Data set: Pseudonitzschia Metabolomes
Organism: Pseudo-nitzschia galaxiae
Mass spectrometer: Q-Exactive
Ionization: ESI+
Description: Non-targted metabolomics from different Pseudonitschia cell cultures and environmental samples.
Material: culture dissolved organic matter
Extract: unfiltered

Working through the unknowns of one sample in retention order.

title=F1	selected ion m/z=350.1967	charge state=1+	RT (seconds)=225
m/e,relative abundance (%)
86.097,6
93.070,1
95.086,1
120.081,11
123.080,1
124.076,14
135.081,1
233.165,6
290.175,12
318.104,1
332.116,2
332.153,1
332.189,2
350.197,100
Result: Ion formula probably C19H28NO5+. A better scan would help confirm this.
Peak assignments: 86.097 C5H12N+ | 93.070 C7H9+ | 95.086 C7H11+ | 120.081 C8H10N+ | 123.080 C8H11O+ | 124.076 C7H10NO+ | 135.081 C9H11O+ | 290.175 C17H24NO3+ | 350.197 C19H28NO5+ precursor

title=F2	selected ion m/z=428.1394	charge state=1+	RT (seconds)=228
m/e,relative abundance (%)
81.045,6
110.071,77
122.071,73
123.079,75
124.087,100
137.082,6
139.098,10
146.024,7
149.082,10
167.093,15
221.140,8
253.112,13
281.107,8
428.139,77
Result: Fragments with one fitting formula: 167.093 C7H11N4O+, 149.082 C7H9N4+, 139.098 C6H11N4+, 137.082 C6H9N4+, 124.087 C6H10N3+, 122.071 C6H8N3+, 110.071 C5H8N3+, 81.045 C4H5N2+. Candidate ion formulas, none certain: C20H22N5O4S+ (score 0.43, explains 100%). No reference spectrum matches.

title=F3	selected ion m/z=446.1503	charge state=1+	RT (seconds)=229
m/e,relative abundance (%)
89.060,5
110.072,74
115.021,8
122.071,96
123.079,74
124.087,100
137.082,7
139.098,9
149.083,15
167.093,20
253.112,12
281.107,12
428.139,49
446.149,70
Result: Mass differences fit H2O to 428.139. Candidate ion formulas, none certain: C18H18F2N9O3+ (score 0.79, explains 97%); C20H24N5O5S+ (score 0.21, explains 100%). If right, neutral C18H17F2N9O3, [M+H]+. If C18H18F2N9O3+: peaks explained: 428.139 C18H16F2N9O2+, 281.107 C10H11F2N8+, 167.093 C7H11N4O+, 139.098 C6H11N4+, 137.082 C6H9N4+, 124.087 C6H10N3+, 122.071 C6H8N3+. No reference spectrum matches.

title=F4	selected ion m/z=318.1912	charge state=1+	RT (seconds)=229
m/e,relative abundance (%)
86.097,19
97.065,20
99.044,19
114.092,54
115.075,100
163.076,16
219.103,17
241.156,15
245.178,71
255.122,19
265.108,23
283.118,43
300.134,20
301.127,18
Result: Ion formula probably C15H28NO6+. A better scan would help confirm this.
Peak assignments: 86.097 C5H12N+ | 97.065 C6H9O+ | 99.044 C5H7O2+ | 114.092 C6H12NO+ | 115.075 C6H11O2+ | 163.076 C10H11O2+ | 219.103 C13H15O3+

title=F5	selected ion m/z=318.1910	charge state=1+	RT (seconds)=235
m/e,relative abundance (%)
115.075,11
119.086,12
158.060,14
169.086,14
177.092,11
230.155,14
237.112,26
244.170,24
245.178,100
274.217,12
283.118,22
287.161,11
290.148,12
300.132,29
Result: The ion is C15H28NO6+. A better scan would help confirm this.

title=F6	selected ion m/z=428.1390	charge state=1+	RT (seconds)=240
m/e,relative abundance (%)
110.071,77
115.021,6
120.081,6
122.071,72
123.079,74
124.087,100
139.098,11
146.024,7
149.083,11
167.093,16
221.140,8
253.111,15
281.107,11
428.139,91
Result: Candidate ion formulas, none certain: C20H22N5O4S+ (score 0.66, explains 100%). If right, neutral C20H21N5O4S, [M+H]+. If C20H22N5O4S+: assigned ions: 281.107 C12H17N4O2S+, 253.111 C11H17N4OS+, 167.093 C7H11N4O+, 149.083 C7H9N4+, 139.098 C6H11N4+, 124.087 C6H10N3+, 122.071 C6H8N3+, 120.081 C8H10N+, 115.021 C5H7OS+, 110.071 C5H8N3+. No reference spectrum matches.

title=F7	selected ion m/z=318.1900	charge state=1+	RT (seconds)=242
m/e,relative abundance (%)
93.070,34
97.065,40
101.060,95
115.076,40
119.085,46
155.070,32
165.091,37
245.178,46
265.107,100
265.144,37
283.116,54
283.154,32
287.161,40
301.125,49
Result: Mass differences fit H2O + NH3 to 283.154. Fragments with one fitting formula: 119.085 C9H11+, 115.076 C6H11O2+, 101.060 C5H9O2+, 97.065 C6H9O+, 93.070 C7H9+. No formula scored well. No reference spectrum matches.

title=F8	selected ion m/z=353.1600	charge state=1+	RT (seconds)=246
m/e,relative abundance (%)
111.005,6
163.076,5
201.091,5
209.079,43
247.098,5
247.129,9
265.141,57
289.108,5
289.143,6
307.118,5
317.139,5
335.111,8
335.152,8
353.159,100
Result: The ion is C18H25O7+. A better scan would help confirm this.

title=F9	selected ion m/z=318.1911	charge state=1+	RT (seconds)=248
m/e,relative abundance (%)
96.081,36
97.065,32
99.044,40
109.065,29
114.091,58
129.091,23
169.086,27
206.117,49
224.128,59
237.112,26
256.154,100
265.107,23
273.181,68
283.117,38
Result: Ion formula probably C15H28NO6+. The call may need more than this one scan.
Peak assignments: 97.065 C6H9O+ | 99.044 C5H7O2+ | 109.065 C7H9O+ | 129.091 C7H13O2+ | 169.086 C9H13O3+ | 206.117 C12H16NO2+ | 224.128 C12H18NO3+ | 237.112 C13H17O4+ | 256.154 C13H22NO4+

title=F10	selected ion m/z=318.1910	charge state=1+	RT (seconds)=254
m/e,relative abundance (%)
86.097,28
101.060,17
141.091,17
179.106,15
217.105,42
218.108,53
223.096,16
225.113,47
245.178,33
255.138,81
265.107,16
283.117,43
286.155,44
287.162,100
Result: The ion is C15H28NO6+. A better scan would help confirm this.

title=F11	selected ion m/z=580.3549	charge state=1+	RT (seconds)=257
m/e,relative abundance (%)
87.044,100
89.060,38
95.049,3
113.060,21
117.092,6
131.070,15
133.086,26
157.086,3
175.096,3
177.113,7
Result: Ion formula probably C24H54NO14+. Likely class: Organooxygen compounds.
Peak assignments: 87.044 C4H7O2+ | 89.060 C4H9O2+ | 113.060 C6H9O2+ | 117.092 C6H13O2+ | 131.070 C6H11O3+ | 133.086 C6H13O3+ | 177.113 C8H17O4+
Chance of each structure for C24H50O14 [M+NH4]+: OCCOCCOCCOCCOCCOCCOCCOCCOCCOCCOCCOCCOO (0.20) | OCCOCCOCCOCCOCCOCCOOCCOCCOCCOCCOCCOCCO (0.04) | none of these (0.76)

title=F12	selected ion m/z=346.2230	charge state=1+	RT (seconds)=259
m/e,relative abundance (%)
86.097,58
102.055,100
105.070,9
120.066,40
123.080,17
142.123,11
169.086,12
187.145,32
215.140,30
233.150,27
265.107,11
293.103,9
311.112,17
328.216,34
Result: Candidate ion formulas, none certain: C17H32NO6+ (score 0.76, explains 59%). If right, neutral C17H31NO6, [M+H]+. If C17H32NO6+: fragment formulas: 169.086 C9H13O3+, 142.123 C8H16NO+, 123.080 C8H11O+, 120.066 C4H10NO3+, 105.070 C8H9+, 102.055 C4H8NO2+, 86.097 C5H12N+. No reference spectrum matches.

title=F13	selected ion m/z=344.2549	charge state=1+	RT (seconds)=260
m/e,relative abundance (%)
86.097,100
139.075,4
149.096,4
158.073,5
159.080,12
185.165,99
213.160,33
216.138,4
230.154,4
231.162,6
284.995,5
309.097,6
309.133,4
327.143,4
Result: Tentatively Val-Leu-Ile, CCC(C)C(NC(=O)C(CC(C)C)NC(=O)C(N)C(C)C)C(=O)O or a related isomer (C17H33N3O4, [M+H]+). Likely class: Polypeptides.
Peak assignments: 86.097 C5H12N+ | 149.096 C10H13O+ | 159.080 C11H11O+ | 185.165 C10H21N2O+ | 213.160 C11H21N2O2+

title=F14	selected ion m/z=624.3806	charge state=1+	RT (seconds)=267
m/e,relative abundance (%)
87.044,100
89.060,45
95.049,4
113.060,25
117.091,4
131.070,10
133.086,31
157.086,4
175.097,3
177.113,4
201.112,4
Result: Fragments with one fitting formula: 133.086 C6H13O3+, 131.070 C6H11O3+, 113.060 C6H9O2+, 89.060 C4H9O2+, 87.044 C4H7O2+. No formula scored well. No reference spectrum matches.

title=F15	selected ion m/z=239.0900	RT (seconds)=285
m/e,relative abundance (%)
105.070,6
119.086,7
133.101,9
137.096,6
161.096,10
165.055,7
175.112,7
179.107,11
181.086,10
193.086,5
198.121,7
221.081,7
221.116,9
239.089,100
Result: Mass differences fit H2O to 221.081. Fragments with one fitting formula: 137.096 C9H13O+, 133.101 C10H13+, 119.086 C9H11+, 105.070 C8H9+. No formula scored well. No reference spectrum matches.

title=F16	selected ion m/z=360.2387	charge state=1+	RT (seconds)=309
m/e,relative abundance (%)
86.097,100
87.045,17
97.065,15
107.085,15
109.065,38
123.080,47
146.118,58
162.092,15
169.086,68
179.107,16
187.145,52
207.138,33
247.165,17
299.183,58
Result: Ion formula probably C18H34NO6+. A better scan would help confirm this.
Peak assignments: 87.045 C4H7O2+ | 97.065 C6H9O+ | 107.085 C8H11+ | 109.065 C7H9O+ | 123.080 C8H11O+ | 162.092 C10H12NO+ | 169.086 C9H13O3+ | 179.107 C11H15O2+

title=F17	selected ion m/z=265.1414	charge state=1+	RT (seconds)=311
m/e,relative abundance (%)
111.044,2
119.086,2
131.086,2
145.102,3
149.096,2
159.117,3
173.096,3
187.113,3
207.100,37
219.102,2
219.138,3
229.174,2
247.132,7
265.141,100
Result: C13H22NaO4+; most likely C13H22O4 as [M+Na]+. No structure assigned.
Peak assignments: 111.044 C6H7O2+ | 119.086 C9H11+ | 131.086 C10H11+ | 145.102 C11H13+ | 149.096 C10H13O+ | 159.117 C12H15+ | 173.096 C12H13O+ | 187.113 C13H15O+ | 207.100 C10H16NaO3+ | 265.141 C13H22NaO4+ precursor

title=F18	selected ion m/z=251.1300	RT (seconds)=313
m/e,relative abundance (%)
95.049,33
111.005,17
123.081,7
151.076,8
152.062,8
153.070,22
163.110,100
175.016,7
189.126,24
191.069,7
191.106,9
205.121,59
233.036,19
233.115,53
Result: Fragments with one fitting formula: 151.076 C9H11O2+. No formula scored well. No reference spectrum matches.

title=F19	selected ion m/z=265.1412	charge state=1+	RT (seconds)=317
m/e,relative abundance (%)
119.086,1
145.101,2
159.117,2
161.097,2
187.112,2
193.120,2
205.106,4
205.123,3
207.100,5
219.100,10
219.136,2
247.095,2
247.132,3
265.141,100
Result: C13H22NaO4+; most likely C13H22O4 as [M+Na]+. No structure assigned.
Peak assignments: 119.086 C9H11+ | 145.101 C11H13+ | 159.117 C12H15+ | 161.097 C11H13O+ | 187.112 C13H15O+ | 193.120 C10H18NaO2+ | 205.123 C13H17O2+ | 207.100 C10H16NaO3+ | 219.100 C11H16NaO3+ | 219.136 C12H20NaO2+ | 265.141 C13H22NaO4+ precursor

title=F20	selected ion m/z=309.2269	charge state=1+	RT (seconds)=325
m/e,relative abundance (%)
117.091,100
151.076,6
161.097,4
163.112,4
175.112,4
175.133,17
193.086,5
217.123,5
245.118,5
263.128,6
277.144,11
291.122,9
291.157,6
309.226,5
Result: Ion formula probably C15H33O6+. A better scan would help confirm this.
Peak assignments: 117.091 C6H13O2+ | 151.076 C9H11O2+ | 161.097 C11H13O+ | 163.112 C11H15O+ | 175.133 C9H19O3+ | 309.226 C15H33O6+ precursor
Chance of each structure for C15H32O6 [M+H]+: PPG (5), CC(O)COC(C)COC(C)COC(C)COC(C)CO (0.13) | CC(O)COC(C)COCC(C)OCC(C)OCC(C)O (0.04) | none of these (0.83)

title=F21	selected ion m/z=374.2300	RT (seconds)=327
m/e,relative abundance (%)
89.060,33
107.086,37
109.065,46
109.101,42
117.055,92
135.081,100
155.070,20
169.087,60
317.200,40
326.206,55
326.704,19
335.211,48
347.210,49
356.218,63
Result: Fragments with one fitting formula: 169.087 C9H13O3+, 135.081 C9H11O+, 117.055 C5H9O3+, 109.101 C8H13+, 109.065 C7H9O+, 107.086 C8H11+, 89.060 C4H9O2+. Candidate ion formulas, none certain: C17H32N3O6+ (score 0.29, explains 74%). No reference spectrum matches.

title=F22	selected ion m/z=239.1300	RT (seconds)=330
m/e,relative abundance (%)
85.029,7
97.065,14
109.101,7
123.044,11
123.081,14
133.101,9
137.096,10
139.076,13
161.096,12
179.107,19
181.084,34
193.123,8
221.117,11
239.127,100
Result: The ion is C13H19O4+.
Peak assignments: 85.029 C4H5O2+ | 97.065 C6H9O+ | 109.101 C8H13+ | 123.044 C7H7O2+ | 123.081 C8H11O+ | 133.101 C10H13+ | 137.096 C9H13O+ | 139.076 C8H11O2+ | 161.096 C11H13O+ | 179.107 C11H15O2+ | 193.123 C12H17O2+ | 221.117 C13H17O3+ | 239.127 C13H19O4+ precursor

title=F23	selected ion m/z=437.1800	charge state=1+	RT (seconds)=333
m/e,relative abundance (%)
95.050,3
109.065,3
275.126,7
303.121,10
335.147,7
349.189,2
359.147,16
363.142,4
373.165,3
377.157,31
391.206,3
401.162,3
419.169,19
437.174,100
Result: Mass differences fit H2O to 419.169. Fragments with one fitting formula: 109.065 C7H9O+, 95.050 C6H7O+. No formula scored well. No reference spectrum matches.

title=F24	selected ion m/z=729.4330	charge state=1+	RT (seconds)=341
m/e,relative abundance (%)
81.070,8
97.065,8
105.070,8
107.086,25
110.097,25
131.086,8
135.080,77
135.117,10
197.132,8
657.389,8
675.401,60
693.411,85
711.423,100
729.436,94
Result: C40H61N2O10+; most likely C40H60N2O10 as [M+H]+. No structure assigned.
Peak assignments: 81.070 C6H9+ | 97.065 C6H9O+ | 105.070 C8H9+ | 107.086 C8H11+ | 110.097 C7H12N+ | 131.086 C10H11+ | 135.080 C9H11O+ | 135.117 C10H15+ | 657.389 C40H53N2O6+ | 675.401 C40H55N2O7+ | 693.411 C40H57N2O8+ | 711.423 C40H59N2O9+ | 729.436 C40H61N2O10+ precursor

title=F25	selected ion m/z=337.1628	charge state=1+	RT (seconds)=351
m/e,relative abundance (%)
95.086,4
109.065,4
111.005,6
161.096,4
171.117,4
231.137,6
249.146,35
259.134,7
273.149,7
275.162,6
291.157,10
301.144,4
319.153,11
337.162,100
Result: C16H26NaO6+; most likely C16H26O6 as [M+Na]+. No structure assigned. A better scan would help confirm this.
Peak assignments: 95.086 C7H11+ | 109.065 C7H9O+ | 111.005 C3H4NaO3+ | 161.096 C11H13O+ | 171.117 C13H15+ | 249.146 C13H22NaO3+ | 275.162 C15H24NaO3+ | 291.157 C15H24NaO4+ | 319.153 C16H24NaO5+ | 337.162 C16H26NaO6+ precursor

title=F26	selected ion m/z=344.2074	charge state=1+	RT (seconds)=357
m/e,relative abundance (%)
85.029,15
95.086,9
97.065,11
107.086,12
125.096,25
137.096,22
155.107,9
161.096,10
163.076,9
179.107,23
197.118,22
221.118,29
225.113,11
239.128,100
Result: C17H30NO6+; most likely C17H26O6 as [M+NH4]+. No structure assigned.
Peak assignments: 85.029 C4H5O2+ | 95.086 C7H11+ | 97.065 C6H9O+ | 107.086 C8H11+ | 125.096 C8H13O+ | 137.096 C9H13O+ | 155.107 C9H15O2+ | 161.096 C11H13O+ | 163.076 C10H11O2+ | 179.107 C11H15O2+ | 197.118 C11H17O3+ | 225.113 C12H17O4+ | 239.128 C13H19O4+

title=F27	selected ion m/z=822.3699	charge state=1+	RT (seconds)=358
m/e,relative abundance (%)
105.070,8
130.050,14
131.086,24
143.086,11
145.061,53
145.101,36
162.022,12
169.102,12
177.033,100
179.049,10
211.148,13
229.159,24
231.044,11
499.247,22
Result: Fragments with one fitting formula: 169.102 C13H13+, 145.101 C11H13+, 145.061 C5H9N2O3+, 143.086 C11H11+, 131.086 C10H11+, 130.050 C5H8NO3+, 105.070 C8H9+. No formula scored well. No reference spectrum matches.

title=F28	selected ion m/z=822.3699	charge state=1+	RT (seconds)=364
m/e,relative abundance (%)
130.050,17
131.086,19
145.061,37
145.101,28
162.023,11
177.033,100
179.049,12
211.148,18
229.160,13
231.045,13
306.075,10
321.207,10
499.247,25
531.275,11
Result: Fragments with one fitting formula: 145.101 C11H13+, 145.061 C5H9N2O3+, 131.086 C10H11+, 130.050 C5H8NO3+. No formula scored well. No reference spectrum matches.

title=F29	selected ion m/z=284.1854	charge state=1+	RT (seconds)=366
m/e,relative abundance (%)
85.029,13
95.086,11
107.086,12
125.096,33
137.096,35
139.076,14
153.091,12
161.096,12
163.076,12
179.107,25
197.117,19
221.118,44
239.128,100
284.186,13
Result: C15H26NO4+; most likely C15H22O4 as [M+NH4]+. No structure assigned. A better scan would help confirm this.
Peak assignments: 85.029 C4H5O2+ | 95.086 C7H11+ | 107.086 C8H11+ | 125.096 C8H13O+ | 137.096 C9H13O+ | 139.076 C8H11O2+ | 153.091 C9H13O2+ | 179.107 C11H15O2+ | 197.117 C11H17O3+ | 221.118 C13H17O3+ | 239.128 C13H19O4+ | 284.186 C15H26NO4+ precursor
